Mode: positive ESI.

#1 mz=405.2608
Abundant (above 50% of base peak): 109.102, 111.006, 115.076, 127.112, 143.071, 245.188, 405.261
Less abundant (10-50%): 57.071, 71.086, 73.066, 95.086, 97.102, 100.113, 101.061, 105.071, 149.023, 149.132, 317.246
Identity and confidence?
Tentative composition C22H38NaO5+. Estimated probability 0.81. Retention time: 15.0 min.
Fragment ions: m/z 57.071 C4H9+ | m/z 71.086 C5H11+ | m/z 73.066 C4H9O+ | m/z 95.086 C7H11+ | m/z 97.102 C7H13+ | m/z 101.061 C5H9O2+ | m/z 105.071 C8H9+ | m/z 109.102 C8H13+ | m/z 111.006 C3H4NaO3+ | m/z 115.076 C6H11O2+ | m/z 127.112 C8H15O+ | m/z 149.023 C8H5O3+ | m/z 149.132 C11H17+ | m/z 245.188 C15H26NaO+ (loss of C7H12O4) | m/z 317.246 C19H34NaO2+ (loss of C3H4O3) | m/z 405.261 C22H38NaO5+ (precursor)

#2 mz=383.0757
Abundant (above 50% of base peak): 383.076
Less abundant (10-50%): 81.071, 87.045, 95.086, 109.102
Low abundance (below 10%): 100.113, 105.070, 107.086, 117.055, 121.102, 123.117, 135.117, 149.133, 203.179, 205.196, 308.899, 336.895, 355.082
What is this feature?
Mass differences fit CO to 355.082. Low-mass fragments fit 149.133 C11H17+, 135.117 C10H15+, 123.117 C9H15+, 121.102 C9H13+, 117.055 C5H9O3+, 109.102 C8H13+, 107.086 C8H11+, 105.070 C8H9+, 100.113 C6H14N+, 95.086 C7H11+, 87.045 C4H7O2+, 81.071 C6H9+. Formula: undetermined. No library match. Retention time: 15.0 min.

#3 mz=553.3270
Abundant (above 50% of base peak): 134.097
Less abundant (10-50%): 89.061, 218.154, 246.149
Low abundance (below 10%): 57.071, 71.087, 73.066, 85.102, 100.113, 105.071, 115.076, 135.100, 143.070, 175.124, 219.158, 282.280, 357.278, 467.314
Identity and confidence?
Low-mass fragments fit 134.097 C9H12N+, 89.061 C4H9O2+, 71.087 C5H11+. Formula: undetermined. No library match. Retention time: 15.0 min.

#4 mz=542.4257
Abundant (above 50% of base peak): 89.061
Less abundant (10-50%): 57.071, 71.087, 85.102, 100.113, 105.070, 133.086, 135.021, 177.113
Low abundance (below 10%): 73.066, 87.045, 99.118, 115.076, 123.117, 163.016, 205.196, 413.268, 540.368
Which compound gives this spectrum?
Tentatively CCCCCCCCCCCOCCOCCOCCOCCOCCOCCOCCOCCO or a related isomer (C27H56O9, [M+NH4]+). Likely class: Organooxygen compounds. Estimated probability 0.57. Retention time: 15.0 min.
Fragment ions: m/z 57.071 C4H9+ | m/z 71.087 C5H11+ | m/z 73.066 C4H9O+ | m/z 85.102 C6H13+ | m/z 87.045 C4H7O2+ | m/z 89.061 C4H9O2+ | m/z 99.118 C7H15+ | m/z 105.070 C8H9+ | m/z 115.076 C6H11O2+ | m/z 123.117 C9H15+ | m/z 133.086 C6H13O3+ | m/z 177.113 C8H17O4+ | m/z 205.196 C15H25+
Candidates for C27H56O9 [M+NH4]+, with the chance of each: CCCCCCCCCCCOCCOCCOCCOCCOCCOCCOCCOCCO (57%) | none of these (43%)

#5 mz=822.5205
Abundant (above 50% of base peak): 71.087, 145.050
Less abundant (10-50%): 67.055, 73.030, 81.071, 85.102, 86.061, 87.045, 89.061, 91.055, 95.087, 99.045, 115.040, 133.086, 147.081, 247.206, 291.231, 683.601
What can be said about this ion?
Low-mass fragments fit 115.040 C5H7O3+, 99.045 C5H7O2+, 95.087 C7H11+, 91.055 C7H7+, 89.061 C4H9O2+, 87.045 C4H7O2+, 86.061 C4H8NO+, 85.102 C6H13+, 81.071 C6H9+, 73.030 C3H5O2+, 71.087 C5H11+, 67.055 C5H7+. Often a marker: 89.061 (polyethylene glycol unit); isomers are possible. Formula: undetermined. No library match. Retention time: 15.0 min.

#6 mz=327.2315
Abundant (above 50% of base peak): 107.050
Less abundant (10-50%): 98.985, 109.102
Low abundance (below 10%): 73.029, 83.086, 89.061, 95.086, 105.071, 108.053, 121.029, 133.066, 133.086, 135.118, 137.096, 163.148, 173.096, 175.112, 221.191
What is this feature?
Ion C22H31O2+, likely [M+H]+ of C22H30O2; structure open. Estimated probability 0.84. Retention time: 15.0 min.
Fragment ions: m/z 95.086 C7H11+ | m/z 107.050 C7H7O+ | m/z 109.102 C8H13+

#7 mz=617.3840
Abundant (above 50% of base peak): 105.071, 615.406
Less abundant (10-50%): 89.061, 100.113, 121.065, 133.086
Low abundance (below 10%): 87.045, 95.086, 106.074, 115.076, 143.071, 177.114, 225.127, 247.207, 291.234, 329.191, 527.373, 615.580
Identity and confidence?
Low-mass fragments fit 105.071 C8H9+, 100.113 C6H14N+, 89.061 C4H9O2+, 87.045 C4H7O2+. Often a marker: 89.061 (polyethylene glycol unit); isomers are possible. Formula: undetermined. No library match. Retention time: 15.0 min.

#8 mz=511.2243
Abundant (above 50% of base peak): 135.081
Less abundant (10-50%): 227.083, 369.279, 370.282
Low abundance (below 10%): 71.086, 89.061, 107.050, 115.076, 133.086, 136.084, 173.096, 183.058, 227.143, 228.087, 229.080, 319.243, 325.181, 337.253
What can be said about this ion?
Ion C30H36ClO5+, likely [M+H]+ of C30H35ClO5; structure open. Likely class: Benzene and substituted derivatives. Estimated probability 0.75. Retention time: 15.0 min.
Fragment ions: m/z 71.086 C5H11+ | m/z 107.050 C7H7O+ | m/z 135.081 C9H11O+ | m/z 173.096 C12H13O+ | m/z 227.083 C12H16ClO2+ | m/z 229.080 C15H14Cl+ | m/z 337.253 C24H33O+ (loss of C6H3ClO4)

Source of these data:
Source: Fusarium fujikuroi
MS platform: Q Exactive
Medium: high-nitrogen ICI medium (60 mM NH4NO3)
Treatment: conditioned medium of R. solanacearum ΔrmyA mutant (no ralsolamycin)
Material: culture extract
Data set: Fusarium
Keywords: Co-Culture 10% ICI 100% ICI
